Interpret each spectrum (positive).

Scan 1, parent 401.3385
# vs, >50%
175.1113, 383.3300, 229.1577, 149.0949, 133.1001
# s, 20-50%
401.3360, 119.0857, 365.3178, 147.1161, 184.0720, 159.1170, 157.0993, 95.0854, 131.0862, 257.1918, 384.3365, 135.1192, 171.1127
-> Ranked ion formulas (unconfirmed): C27H45O2+ (79% of fragment height); C25H46NaO2+ (83% of fragment height). Precursor loses H2O to 383.3300, 2 H2O to 365.3178. By mass alone: 159.1170 C12H15+, 131.0862 C10H11+, 119.0857 C9H11+, 95.0854 C7H11+. Eluted at 8.0 min.

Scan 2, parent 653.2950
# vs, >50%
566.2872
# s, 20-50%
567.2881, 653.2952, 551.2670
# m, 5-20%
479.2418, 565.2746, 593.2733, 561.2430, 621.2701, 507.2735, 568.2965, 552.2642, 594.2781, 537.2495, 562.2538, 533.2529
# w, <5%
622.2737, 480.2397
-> Ion C37H41N4O7+, likely [M+H]+ of C37H40N4O7; structure open. Class: Tetrapyrroles and derivatives. (p = 0.95). Eluted at 8.1 min.
Candidates for C37H40N4O7 [M+H]+, with the chance of each: C=Cc1c(C)c2cc3nc(c4c5nc(cc6[nH]c(cc1[nH]2)c(C)c6CC)C(C)=C5C(=O)OC4(OC)C(=O)OC)C(CCC(=O)OC)C3C, p=0.15; C=Cc1c(C)c2cc3nc(c(C(=O)C(=O)OC)c4nc(cc5[nH]c(cc1[nH]2)c(C)c5CC)C(C)=C4C(=O)OC)C(CCC(=O)OC)C3C (in silico), p=0.05; not listed, p=0.80

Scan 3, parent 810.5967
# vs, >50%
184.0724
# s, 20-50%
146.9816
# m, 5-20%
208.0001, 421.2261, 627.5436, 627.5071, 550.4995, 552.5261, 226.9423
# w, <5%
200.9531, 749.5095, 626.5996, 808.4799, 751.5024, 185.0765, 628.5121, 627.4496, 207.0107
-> Likely the lipid PC 38:4 (C46H84NO8P, [M+H]+). (p = 0.74). Eluted at 8.2 min.

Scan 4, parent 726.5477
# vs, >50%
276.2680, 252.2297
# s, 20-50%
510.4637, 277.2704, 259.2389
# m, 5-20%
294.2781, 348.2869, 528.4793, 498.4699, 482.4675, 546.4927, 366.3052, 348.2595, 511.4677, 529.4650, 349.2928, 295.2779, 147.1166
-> Likely the lipid HexCer 35:3;O3 (C41H75NO9, [M+H]+). (p = 0.87). Eluted at 8.3 min.

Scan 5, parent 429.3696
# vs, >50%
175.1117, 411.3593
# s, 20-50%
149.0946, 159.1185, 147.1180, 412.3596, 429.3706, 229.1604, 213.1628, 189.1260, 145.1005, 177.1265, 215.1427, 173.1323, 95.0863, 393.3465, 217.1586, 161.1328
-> [M+H]+ of C29H48O2; a weak lead is CCC(CCC(C)C1CCC2C3C(=O)C=C4CC(O)CCC4(C)C3CCC12C)C(C)C or something close to it. Class: Steroids and steroid derivatives. (p = 0.50). Eluted at 8.4 min.
Candidates for C29H48O2 [M+H]+, with the chance of each: CCC(CCC(C)C1CCC2C3C(=O)C=C4CC(O)CCC4(C)C3CCC12C)C(C)C, p=0.24; 6alpha-hydroxystigmast-4-en-3-one, CCC(CCC(C)C1CCC2C3CC(O)C4=CC(=O)CCC4(C)C3CCC12C)C(C)C, p=0.10; CCC(CCC(C)C1CCC2C3C(C=O)=C4CC(O)CCC4(C)C3CCC12C)C(C)C, p=0.05; not listed, p=0.61

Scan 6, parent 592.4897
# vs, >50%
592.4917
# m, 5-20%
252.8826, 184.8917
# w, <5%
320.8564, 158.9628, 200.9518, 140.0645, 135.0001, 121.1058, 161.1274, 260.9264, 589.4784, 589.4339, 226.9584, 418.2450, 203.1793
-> Best ion formula, uncertain: C34H67NNaO5+. This ion alone may not settle the call. Eluted at 8.6 min.

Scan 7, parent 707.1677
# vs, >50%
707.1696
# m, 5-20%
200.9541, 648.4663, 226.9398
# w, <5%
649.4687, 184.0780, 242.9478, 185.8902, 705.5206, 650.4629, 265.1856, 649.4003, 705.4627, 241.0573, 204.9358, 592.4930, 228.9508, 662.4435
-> Likely siloxane background ion. This scan alone may not settle the call. (p = 0.93). Eluted at 8.6 min.

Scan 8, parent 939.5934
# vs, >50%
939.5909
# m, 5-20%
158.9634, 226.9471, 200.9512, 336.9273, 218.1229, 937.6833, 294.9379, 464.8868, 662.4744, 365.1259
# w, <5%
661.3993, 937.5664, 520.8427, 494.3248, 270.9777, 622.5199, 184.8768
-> Best ion formula, uncertain: C51H88O13P+. This scan alone may not settle the call. Eluted at 8.6 min.

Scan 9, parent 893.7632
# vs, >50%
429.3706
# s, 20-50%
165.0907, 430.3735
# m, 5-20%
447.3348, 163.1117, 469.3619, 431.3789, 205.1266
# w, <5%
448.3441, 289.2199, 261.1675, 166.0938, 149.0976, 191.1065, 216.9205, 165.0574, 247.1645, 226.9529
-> Best ion formula, uncertain: C58H101O6+. This ion alone may not settle the call. (p = 0.74). Eluted at 8.9 min.

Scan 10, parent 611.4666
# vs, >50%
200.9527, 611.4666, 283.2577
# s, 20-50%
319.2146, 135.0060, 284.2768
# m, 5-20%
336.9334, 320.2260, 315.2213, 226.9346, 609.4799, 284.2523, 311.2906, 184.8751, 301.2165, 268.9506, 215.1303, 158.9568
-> Best ion formula, uncertain: C37H64NaO5+. This scan alone may not settle the call. Much of the strong signal is not assigned to this ion. Eluted at 8.9 min.

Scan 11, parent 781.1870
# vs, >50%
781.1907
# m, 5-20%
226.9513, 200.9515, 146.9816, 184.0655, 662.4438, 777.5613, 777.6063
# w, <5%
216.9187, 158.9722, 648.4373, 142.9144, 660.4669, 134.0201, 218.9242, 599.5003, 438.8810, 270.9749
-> Likely siloxane background ion. This scan alone may not settle the call. (p = 0.93). Eluted at 9.0 min.

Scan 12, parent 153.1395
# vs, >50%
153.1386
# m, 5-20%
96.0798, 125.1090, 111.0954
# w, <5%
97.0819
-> Composition C9H17N2+; not identified further. This scan alone may not settle the call. Eluted at 9.2 min.

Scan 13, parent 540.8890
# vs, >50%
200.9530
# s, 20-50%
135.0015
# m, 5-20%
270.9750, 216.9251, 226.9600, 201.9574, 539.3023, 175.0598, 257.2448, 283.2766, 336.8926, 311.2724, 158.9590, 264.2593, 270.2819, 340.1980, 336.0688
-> Likely inorganic or metal-containing ion. (p = 0.80). Eluted at 9.3 min.

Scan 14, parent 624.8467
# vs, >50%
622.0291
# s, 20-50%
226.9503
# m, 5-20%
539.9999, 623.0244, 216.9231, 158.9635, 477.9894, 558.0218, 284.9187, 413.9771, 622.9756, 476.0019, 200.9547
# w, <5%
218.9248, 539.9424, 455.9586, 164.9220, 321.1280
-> Likely inorganic or metal-containing ion. This scan alone may not settle the call. (p = 0.78). Eluted at 9.3 min.

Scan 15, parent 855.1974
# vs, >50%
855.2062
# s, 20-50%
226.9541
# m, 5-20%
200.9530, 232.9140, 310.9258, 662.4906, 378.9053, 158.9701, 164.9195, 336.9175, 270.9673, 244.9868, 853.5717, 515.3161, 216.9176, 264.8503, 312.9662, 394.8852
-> Likely siloxane background ion. This scan alone may not settle the call. (p = 0.93). Eluted at 9.4 min.

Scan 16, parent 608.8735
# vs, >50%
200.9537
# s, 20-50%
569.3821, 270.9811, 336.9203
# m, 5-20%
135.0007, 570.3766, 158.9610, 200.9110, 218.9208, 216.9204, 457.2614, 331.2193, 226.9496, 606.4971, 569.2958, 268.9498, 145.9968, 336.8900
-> Likely inorganic or metal-containing ion. (p = 0.80). Eluted at 9.4 min.

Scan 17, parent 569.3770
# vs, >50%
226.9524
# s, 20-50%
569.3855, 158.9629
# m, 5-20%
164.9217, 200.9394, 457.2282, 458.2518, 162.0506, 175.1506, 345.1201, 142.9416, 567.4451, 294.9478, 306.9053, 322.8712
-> Best ion formula, uncertain: C33H54NaO6+. This ion alone may not settle the call. Much of the strong signal is not assigned to this ion. Eluted at 9.4 min.

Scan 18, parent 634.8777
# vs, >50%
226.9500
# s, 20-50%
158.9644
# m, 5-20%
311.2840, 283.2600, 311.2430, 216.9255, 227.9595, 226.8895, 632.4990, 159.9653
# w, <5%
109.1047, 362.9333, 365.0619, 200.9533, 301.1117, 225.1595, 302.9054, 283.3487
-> Likely inorganic or metal-containing ion. (p = 0.80). Eluted at 9.7 min.

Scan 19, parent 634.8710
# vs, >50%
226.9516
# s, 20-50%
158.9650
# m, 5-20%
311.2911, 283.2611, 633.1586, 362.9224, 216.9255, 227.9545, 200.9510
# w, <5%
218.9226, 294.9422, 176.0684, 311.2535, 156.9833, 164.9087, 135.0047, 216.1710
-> Likely inorganic or metal-containing ion. (p = 0.80). Eluted at 9.7 min.

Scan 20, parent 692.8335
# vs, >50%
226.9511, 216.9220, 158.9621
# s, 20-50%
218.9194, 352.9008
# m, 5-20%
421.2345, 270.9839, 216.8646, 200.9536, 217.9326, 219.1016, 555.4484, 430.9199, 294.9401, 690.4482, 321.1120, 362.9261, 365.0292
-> Likely inorganic or metal-containing ion. (p = 0.80). Eluted at 9.8 min.

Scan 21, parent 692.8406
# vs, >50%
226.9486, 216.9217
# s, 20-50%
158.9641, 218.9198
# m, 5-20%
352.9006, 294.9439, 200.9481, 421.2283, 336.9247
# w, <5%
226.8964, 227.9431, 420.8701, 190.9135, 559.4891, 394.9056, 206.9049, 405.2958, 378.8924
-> Likely inorganic or metal-containing ion. (p = 0.80). Eluted at 9.8 min.

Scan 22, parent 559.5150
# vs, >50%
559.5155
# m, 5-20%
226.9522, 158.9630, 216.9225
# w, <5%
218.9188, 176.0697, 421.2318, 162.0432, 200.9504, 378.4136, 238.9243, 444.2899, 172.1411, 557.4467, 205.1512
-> Likely inorganic or metal-containing ion. (p = 0.80). Eluted at 9.8 min.

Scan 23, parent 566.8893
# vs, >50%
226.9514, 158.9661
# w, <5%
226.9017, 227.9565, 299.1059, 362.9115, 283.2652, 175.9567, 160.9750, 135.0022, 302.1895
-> Reads as salt cluster ion (C8O8F12Na5+). (p = 0.86). Eluted at 9.9 min.

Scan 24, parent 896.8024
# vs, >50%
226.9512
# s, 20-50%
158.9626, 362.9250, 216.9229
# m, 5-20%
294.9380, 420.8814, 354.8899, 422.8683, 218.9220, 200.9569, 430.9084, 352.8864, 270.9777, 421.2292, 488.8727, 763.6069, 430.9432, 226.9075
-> Reads as salt cluster ion (C12H12O24ClNa14+). (p = 0.66). Eluted at 10.0 min.

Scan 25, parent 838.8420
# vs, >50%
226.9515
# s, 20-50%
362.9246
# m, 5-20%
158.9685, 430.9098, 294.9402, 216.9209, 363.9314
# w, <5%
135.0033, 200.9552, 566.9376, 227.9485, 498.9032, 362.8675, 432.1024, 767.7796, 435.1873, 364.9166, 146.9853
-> Reads as salt cluster ion (C12H8O20F6Na11+). (p = 0.89). Eluted at 10.1 min.

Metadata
Source given for the study: animalia
Instrument: maXis
Preparation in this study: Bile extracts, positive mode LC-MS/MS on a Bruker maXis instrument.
Material: bile
Method: positive mode LC-MS/MS, maXis
Dataset: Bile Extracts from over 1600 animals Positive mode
